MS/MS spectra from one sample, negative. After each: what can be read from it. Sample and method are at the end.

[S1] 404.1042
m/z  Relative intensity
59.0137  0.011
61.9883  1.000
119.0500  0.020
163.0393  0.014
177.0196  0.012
No formula scored well. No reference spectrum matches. CE 27.5.

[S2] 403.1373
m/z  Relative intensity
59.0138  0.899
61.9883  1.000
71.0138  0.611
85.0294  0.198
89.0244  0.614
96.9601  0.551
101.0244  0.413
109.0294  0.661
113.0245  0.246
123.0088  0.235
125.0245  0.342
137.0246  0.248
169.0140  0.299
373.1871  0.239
Fragments with one fitting formula: 125.0245 C6H5O3-, 113.0245 C5H5O3-, 109.0294 C6H5O2-, 101.0244 C4H5O3-, 89.0244 C3H5O3-, 85.0294 C4H5O2-, 71.0138 C3H3O2-, 59.0138 C2H3O2-. Often a marker: 113.0245 (hexuronic acid or hexose fragment), 89.0244 (lactate); isomers are possible. Formula candidates: C17H27N2O5S2- (86% of fragment height). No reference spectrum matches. CE 27.5.

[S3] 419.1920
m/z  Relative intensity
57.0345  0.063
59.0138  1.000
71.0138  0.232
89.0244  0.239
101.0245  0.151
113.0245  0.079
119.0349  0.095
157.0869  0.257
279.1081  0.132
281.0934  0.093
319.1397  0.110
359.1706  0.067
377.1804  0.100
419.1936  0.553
C19H31O10-; most likely C19H32O10 as [M-H]-. No structure assigned. CE 27.5.
Peak assignments: 419.1936 precursor | 359.1706 C17H27O8- | 319.1397 C14H23O8- | 279.1081 C11H19O8- | 157.0869 C8H13O3- | 119.0349 C4H7O4- | 113.0245 C5H5O3- | 101.0245 C4H5O3- | 89.0244 C3H5O3- | 71.0138 C3H3O2- | 59.0138 C2H3O2- | 57.0345 C3H5O-

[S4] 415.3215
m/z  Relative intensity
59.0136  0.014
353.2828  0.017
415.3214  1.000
Ion formula probably C27H43O3-. CE 27.5.

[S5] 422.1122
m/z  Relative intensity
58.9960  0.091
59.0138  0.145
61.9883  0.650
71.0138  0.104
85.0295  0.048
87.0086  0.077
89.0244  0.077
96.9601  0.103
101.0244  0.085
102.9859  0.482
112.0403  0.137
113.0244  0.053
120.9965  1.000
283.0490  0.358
Reads as metal adduct ion. CE 27.5.

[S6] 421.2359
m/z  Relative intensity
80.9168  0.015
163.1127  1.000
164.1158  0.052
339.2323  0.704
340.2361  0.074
No formula scored well. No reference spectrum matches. CE 27.5.

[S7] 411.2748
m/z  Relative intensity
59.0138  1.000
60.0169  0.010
Ion formula probably C23H39O6-. CE 27.5.
Peak assignments: 59.0138 C2H3O2-

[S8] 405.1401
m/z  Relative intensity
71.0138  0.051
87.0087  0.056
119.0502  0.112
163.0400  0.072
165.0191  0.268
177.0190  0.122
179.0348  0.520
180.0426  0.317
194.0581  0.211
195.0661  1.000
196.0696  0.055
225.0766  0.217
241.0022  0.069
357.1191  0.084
Tentatively COc1cc(C(O)C(CO)OC2OC(CO)C(O)C(O)C2O)cc(OC)c1O or a related isomer (C17H26O11, [M-H]-). CE 27.5.
Peak assignments: 357.1191 C16H21O9- | 225.0766 C11H13O5- | 195.0661 C10H11O4- | 194.0581 C10H10O4-• | 180.0426 C9H8O4-• | 179.0348 C9H7O4- | 177.0190 C9H5O4- | 165.0191 C8H5O4- | 163.0400 C9H7O3- | 119.0502 C8H7O- | 87.0087 C3H3O3- | 71.0138 C3H3O2-
Candidates for C17H26O11 [M-H]-, with the chance of each: COc1cc(C(O)C(CO)OC2OC(CO)C(O)C(O)C2O)cc(OC)c1O (0.26) | COc1cc(C(O)C(O)CO)cc(OC)c1OC1OC(CO)C(O)C(O)C1O (0.06) | COc1cc(C(O)C(O)COC2OC(CO)C(O)C(O)C2O)cc(OC)c1O (0.04) | COc1cc(C(OC2OC(CO)C(O)C(O)C2O)C(O)CO)cc(OC)c1O (0.03) | none of these (0.61)

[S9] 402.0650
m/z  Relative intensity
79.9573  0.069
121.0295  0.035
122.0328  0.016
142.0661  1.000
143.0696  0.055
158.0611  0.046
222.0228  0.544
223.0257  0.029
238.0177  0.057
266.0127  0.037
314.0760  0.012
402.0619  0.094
Formula candidates: C19H16NO7S- (86% of fragment height). Top candidate: [M-H]- of C19H17NO7S. Under C19H16NO7S-: assigned ions: 238.0177 C10H8NO4S-, 222.0228 C10H8NO3S-, 158.0611 C10H8NO-, 142.0661 C10H8N-. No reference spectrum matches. CE 27.5.

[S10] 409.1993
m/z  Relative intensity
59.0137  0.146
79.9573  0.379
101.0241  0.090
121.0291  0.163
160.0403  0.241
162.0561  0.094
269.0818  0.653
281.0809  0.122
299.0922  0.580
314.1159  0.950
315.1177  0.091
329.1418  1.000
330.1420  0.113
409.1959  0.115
Fragments with one fitting formula: 101.0241 C4H5O3-, 59.0137 C2H3O2-. No formula scored well. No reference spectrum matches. CE 27.5.

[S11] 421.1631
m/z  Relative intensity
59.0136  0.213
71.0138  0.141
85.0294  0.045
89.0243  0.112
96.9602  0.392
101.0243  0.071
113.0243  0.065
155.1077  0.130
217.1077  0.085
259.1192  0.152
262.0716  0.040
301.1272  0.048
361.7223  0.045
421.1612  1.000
Fragments with one fitting formula: 155.1077 C9H15O2-, 113.0243 C5H5O3-, 101.0243 C4H5O3-, 89.0243 C3H5O3-, 85.0294 C4H5O2-, 71.0138 C3H3O2-, 59.0136 C2H3O2-. Often a marker: 113.0243 (hexuronic acid or hexose fragment), 89.0243 (lactate); isomers are possible. No formula scored well. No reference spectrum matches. CE 27.5.

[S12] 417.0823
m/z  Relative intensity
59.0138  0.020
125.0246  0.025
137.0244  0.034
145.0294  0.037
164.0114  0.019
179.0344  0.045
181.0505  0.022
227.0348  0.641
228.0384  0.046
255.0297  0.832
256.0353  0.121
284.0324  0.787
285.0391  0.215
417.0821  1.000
[M-H]- of C20H18O10; probably Juglanin, O=c1c(OC2OC(CO)C(O)C2O)c(-c2ccc(O)cc2)oc2cc(O)cc(O)c12 or a near isomer. Likely class: Flavonoids. CE 27.5.
Peak assignments: 417.0821 precursor | 284.0324 C15H8O6-• | 227.0348 C13H7O4- | 179.0344 C9H7O4- | 145.0294 C9H5O2- | 137.0244 C7H5O3-
Candidates for C20H18O10 [M-H]-, with the chance of each: Juglanin, O=c1c(OC2OC(CO)C(O)C2O)c(-c2ccc(O)cc2)oc2cc(O)cc(O)c12 (0.20) | Kaempferol-3-O-arabinoside, O=c1c(OC2OCC(O)C(O)C2O)c(-c2ccc(O)cc2)oc2cc(O)cc(O)c12 (0.14) | none of these (0.66)

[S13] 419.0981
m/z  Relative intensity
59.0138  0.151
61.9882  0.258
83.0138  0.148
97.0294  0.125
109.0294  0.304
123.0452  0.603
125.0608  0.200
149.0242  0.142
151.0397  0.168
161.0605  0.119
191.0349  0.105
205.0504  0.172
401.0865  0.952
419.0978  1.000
Composition C20H19O10-; not identified further. CE 27.5.
Peak assignments: 419.0978 precursor | 205.0504 C11H9O4- | 191.0349 C10H7O4- | 161.0605 C10H9O2- | 151.0397 C8H7O3- | 149.0242 C8H5O3- | 125.0608 C7H9O2- | 123.0452 C7H7O2- | 109.0294 C6H5O2- | 97.0294 C5H5O2- | 83.0138 C4H3O2- | 59.0138 C2H3O2-

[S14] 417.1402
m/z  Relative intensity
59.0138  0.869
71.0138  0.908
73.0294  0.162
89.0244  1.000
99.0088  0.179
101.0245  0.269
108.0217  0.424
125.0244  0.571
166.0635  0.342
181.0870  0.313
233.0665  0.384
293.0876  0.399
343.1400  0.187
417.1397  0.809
Tentatively COc1ccc(OC2OC(COC3OCC(O)(CO)C3O)C(O)C(O)C2O)cc1 or a related isomer (C18H26O11, [M-H]-). CE 27.5.
Peak assignments: 417.1397 precursor | 343.1400 C16H23O8- | 293.0876 C11H17O9- | 233.0665 C9H13O7- | 181.0870 C10H13O3- | 166.0635 C9H10O3-• | 125.0244 C6H5O3- | 108.0217 C6H4O2-• | 101.0245 C4H5O3- | 99.0088 C4H3O3- | 89.0244 C3H5O3- | 73.0294 C3H5O2- | 71.0138 C3H3O2- | 59.0138 C2H3O2-
Candidates for C18H26O11 [M-H]-, with the chance of each: COc1ccc(OC2OC(COC3OCC(O)(CO)C3O)C(O)C(O)C2O)cc1 (0.08) | Orcinol 1-O-apiofuranosyl-(1->6)-glucopyranoside, Cc1cc(O)cc(OC2OC(COC3OCC(O)(CO)C3O)C(O)C(O)C2O)c1 (0.07) | none of these (0.85)

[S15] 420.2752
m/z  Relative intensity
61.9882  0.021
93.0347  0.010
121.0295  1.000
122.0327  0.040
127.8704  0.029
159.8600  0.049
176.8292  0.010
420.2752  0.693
Ion formula probably C24H38NO5-. CE 27.5.
Peak assignments: 420.2752 precursor | 121.0295 C7H5O2-

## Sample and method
Source given for the study: Camellia sinensis
Acquired on: Q Exactive
Project: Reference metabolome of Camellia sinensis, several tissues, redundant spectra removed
